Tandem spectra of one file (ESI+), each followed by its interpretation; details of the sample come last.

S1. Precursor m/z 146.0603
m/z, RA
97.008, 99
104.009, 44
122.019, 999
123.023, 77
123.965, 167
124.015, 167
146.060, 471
Ion formula probably C9H8NO+. Much of the strong signal is not assigned to this ion. RT 3.3 min.

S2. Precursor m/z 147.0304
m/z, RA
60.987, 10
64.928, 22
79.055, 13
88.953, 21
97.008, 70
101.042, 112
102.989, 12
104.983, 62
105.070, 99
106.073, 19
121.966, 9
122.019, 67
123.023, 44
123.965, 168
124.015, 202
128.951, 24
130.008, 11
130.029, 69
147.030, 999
Neutral losses: C3H6 to 104.983. Formula: undetermined. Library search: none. RT 3.4 min.

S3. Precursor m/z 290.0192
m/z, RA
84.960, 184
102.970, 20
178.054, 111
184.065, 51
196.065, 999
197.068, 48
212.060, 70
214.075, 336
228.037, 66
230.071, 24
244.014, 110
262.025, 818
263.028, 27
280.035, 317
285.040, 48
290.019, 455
Reads as calcium adduct ion (CaC8H12NO8+). Estimated probability 0.66. RT 3.5 min.

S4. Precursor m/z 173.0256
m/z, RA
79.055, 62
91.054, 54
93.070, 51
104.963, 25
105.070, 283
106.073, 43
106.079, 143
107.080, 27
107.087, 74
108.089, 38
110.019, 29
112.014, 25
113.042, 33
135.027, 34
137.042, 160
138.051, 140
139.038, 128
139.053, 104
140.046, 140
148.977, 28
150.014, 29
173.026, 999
Neutral losses: H2S to 139.038. Formula: undetermined. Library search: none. RT 3.5 min.

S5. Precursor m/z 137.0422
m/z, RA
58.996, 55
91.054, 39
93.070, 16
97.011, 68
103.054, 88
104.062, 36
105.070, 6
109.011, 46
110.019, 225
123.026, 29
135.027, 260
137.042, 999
Ion formula C8H9S+; adduct and structure open. Likely class: Thioethers. Estimated probability 1.00. RT 3.5 min.
Assigned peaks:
- m/z 137.042 precursor
- m/z 123.026 C7H7S+
- m/z 110.019 C6H6S+•
- m/z 109.011 C6H5S+
- m/z 104.062 C8H8+•
- m/z 103.054 C8H7+
- m/z 97.011 C5H5S+
- m/z 93.070 C7H9+
- m/z 91.054 C7H7+
- m/z 58.996 C2H3S+

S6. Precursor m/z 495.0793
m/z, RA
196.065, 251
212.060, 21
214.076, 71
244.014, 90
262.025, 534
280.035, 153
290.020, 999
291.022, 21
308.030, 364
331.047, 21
Formula: undetermined. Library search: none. RT 3.5 min.

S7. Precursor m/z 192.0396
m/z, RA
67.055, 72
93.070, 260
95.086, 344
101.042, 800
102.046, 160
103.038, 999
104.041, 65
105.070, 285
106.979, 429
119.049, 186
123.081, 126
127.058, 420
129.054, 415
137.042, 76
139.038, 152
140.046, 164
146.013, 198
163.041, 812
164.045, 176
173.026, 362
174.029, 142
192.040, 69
Formula: undetermined. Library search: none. RT 3.5 min.

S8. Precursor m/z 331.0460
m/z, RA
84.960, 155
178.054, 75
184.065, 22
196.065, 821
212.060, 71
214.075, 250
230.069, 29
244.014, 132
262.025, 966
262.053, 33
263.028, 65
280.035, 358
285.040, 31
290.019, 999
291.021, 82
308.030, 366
Formula candidates: C13H13N2NaO5P+ (66% of fragment height); C14H13ClN2NaO4+ (66% of fragment height). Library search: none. RT 3.5 min.

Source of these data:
MS platform: Q Exactive
Run type: standard
Method: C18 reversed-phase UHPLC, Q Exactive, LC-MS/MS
Material: Sigma chemical standard mixture
Project: ONR - Primary - Standards
MassIVE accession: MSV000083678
